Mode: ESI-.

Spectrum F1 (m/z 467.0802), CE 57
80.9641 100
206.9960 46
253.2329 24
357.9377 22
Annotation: Reads as inorganic or metal-containing ion. A better scan would help confirm this. tR 125 s.

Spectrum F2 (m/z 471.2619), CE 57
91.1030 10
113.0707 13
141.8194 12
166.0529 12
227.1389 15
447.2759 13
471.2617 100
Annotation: Ion formula probably C25H35N4O5-. Another ion of the same compound would help confirm this. tR 122 s.
Peaks: 113.0707: C5H9N2O-; 227.1389: C11H19N2O3-; 471.2617: C25H35N4O5- (precursor)

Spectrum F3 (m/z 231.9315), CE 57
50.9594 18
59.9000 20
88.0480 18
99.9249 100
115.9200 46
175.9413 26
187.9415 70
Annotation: Reads as inorganic or metal-containing ion. tR 125 s.

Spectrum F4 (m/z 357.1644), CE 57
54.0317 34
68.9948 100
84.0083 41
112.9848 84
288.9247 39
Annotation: Ion formula probably C14H24F3N2O5-. Another ion of the same compound would help confirm this. tR 122 s.
Peaks: 68.9948: CF3-; 112.9848: C2F3O2-

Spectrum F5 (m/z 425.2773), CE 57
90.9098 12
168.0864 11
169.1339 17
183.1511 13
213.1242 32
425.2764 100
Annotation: Ion formula probably C21H37N4O5-. tR 125 s.
Structure candidates for C21H38N4O5 [M-H]-, most likely first: 0.37 CC(C)CC(NC(=O)C(N)C(C)C)C(=O)N1CCCC1C(=O)NC(C(=O)O)C(C)C; 0.63 not listed
Peaks: 168.0864: C5H14NO5-; 169.1339: C9H17N2O-; 213.1242: C10H17N2O3-; 425.2764: C21H37N4O5- (precursor)

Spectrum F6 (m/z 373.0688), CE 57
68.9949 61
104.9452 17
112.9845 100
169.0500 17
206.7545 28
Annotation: [M+CF3COO]- of C10H16N2O4S; a weak lead is PyroGlu-Met, CSCCC(NC(=O)C1CCC(=O)N1)C(=O)O or something close to it. Another ion of the same compound would help confirm this. tR 125 s.
Peaks: 68.9949: CF3-; 112.9845: C2F3O2-

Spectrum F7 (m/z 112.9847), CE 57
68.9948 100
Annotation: Likely Trifluoroacetic acid, O=C(O)C(F)(F)F (C2HF3O2, [M-H]-). A better scan would help confirm this. tR 126 s.
Structure candidates for C2HF3O2 [M-H]-, most likely first: 0.77 Trifluoroacetic acid, O=C(O)C(F)(F)F; 0.23 not listed
Peaks: 68.9948: CF3- (CO2 lost)

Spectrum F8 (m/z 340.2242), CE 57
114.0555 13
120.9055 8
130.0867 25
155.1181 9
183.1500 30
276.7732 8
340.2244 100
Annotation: Likely diprotin A, CCC(C)C(N)C(=O)N1CCCC1C(=O)NC(C(=O)O)C(C)CC or a close isomer (C17H31N3O4, [M-H]-). tR 126 s.
Structure candidates for C17H31N3O4 [M-H]-, most likely first: 0.18 diprotin A, CCC(C)C(N)C(=O)N1CCCC1C(=O)NC(C(=O)O)C(C)CC; 0.05 Leu-Pro-Ile, CCC(C)C(NC(=O)C1CCCN1C(=O)C(N)CC(C)C)C(=O)O; 0.77 not listed
Peaks: 114.0555: C5H8NO2-; 130.0867: C6H12NO2-; 155.1181: C8H15N2O-; 183.1500: C10H19N2O-; 340.2244: C17H30N3O4- (precursor)

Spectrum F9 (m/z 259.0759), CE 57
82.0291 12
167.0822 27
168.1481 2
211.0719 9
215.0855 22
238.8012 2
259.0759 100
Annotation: Likely PyroGlu-Met, CSCCC(NC(=O)C1CCC(=O)N1)C(=O)O or a close isomer (C10H16N2O4S, [M-H]-). tR 123 s.
Structure candidates for C10H16N2O4S [M-H]-, most likely first: 0.71 PyroGlu-Met, CSCCC(NC(=O)C1CCC(=O)N1)C(=O)O; 0.29 not listed
Peaks: 82.0291: C4H4NO-; 167.0822: C8H11N2O2- (C2H4O2S lost); 211.0719: C9H11N2O4- (CH4S lost); 215.0855: C9H15N2O2S- (CO2 lost); 259.0759: C10H15N2O4S- (precursor)

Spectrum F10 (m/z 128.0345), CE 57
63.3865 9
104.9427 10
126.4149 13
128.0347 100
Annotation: Ion formula probably C5H6NO3-. A better scan would help confirm this. tR 124 s.

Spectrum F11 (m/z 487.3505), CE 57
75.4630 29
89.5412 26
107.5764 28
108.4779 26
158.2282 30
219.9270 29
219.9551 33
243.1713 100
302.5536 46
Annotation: The ion is C24H47N4O6-. Another ion of the same compound would help confirm this. Some main peaks are unassigned, so the spectrum may be mixed. tR 122 s.

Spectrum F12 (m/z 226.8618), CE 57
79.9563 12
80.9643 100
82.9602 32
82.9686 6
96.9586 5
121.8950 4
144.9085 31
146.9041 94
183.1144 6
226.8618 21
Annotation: Reads as inorganic or metal-containing ion. The spectrum may be mixed. tR 124 s.

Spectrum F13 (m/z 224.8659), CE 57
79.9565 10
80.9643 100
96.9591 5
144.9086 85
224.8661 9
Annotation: Reads as inorganic or metal-containing ion. tR 123 s.

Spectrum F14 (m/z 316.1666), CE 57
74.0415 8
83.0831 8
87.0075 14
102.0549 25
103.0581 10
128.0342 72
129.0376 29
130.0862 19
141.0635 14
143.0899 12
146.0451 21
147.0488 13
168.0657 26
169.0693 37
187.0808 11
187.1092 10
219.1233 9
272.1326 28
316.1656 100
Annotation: Ion formula probably C17H22N3O3-. The spectrum may be mixed. tR 123 s.

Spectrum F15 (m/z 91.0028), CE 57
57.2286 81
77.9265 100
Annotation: Reads as inorganic or metal-containing ion. A better scan would help confirm this. tR 124 s.

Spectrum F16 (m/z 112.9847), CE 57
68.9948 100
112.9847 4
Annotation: Likely Trifluoroacetic acid, O=C(O)C(F)(F)F (C2HF3O2, [M-H]-). A better scan would help confirm this. tR 121 s.
Structure candidates for C2HF3O2 [M-H]-, most likely first: 0.77 Trifluoroacetic acid, O=C(O)C(F)(F)F; 0.23 not listed
Peaks: 68.9948: CF3- (CO2 lost); 112.9847: C2F3O2- (precursor)

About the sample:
Mass spectrometer: Thermo Q Exactive HF hybrid Orbitrap
Run type: pooled QC
This injection: factor: Pool; sample source: bacterial growth media; chromatography: HILIC; ACQUITY UPLC BEH Amide (150 x 2.1mm,1.7um); material: Media
Project: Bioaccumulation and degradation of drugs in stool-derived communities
